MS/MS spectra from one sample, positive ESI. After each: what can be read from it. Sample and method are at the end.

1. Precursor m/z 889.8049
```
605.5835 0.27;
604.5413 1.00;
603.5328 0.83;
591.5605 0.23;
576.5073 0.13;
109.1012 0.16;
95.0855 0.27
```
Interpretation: Ion formula probably C56H106NO6+. The spectrum may be mixed. Observed at 21.7 min. Collision energy 30.

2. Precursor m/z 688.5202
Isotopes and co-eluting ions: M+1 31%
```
357.3072 0.15;
318.9255 0.15;
184.9422 0.14;
133.0856 1.00 C6H13O3+;
89.0592 0.81 C4H9O2+
```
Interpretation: Ion C34H74NO12+, likely [M+NH4]+ of C34H70O12; structure open. Observed at 21.7 min. Collision energy 30.
Structure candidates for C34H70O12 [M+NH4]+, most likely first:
- CCCCCCCCCCCCOCCOCCOCCOCCOCCOCCOCCOCCOCCOCCOCCO 0.18
- CCCCCCCOCCOCCOCCOCCOCCOCCOCCOCCOCCOCCOCCOCCCCC 0.04
- CCCCCCOCCOCCOCCOCCOCCOCCOCCOCCOCCOCCOCCOCCCCCC 0.03
- something else 0.75

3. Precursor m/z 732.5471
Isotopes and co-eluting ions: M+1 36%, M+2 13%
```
560.5688 0.30;
432.2295 0.29;
373.4106 0.35;
177.1116 0.29 C8H17O4+;
133.0865 0.99 C6H13O3+;
89.0596 1.00 C4H9O2+
```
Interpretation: Ion C36H78NO13+, likely [M+NH4]+ of C36H74O13; structure open. Observed at 21.7 min. Collision energy 30.
Structure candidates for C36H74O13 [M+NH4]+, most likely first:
- CCCCCCCCCCCCOCCOCCOCCOCCOCCOCCOCCOCCOCCOCCOCCOCCO 0.43
- CCCCCCCOCCOCCOCCOCCOCCOCCOCCOCCOCCOCCOCCOCCOCCCCC 0.07
- something else 0.50

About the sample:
Species: Caenorhabditis elegans
Acquired on: Thermo Orbitrap ID-X Tribrid
Study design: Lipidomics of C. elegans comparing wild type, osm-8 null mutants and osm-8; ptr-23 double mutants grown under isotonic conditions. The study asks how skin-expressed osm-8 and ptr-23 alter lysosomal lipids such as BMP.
Genotype: osm-8(dr170) mutant
Material: whole worms (day 1 adults)
Time: day 1 adult
Medium: NGM plates with OP50, 51 mM NaCl
Method: positive mode lipidomics, C18
Dataset: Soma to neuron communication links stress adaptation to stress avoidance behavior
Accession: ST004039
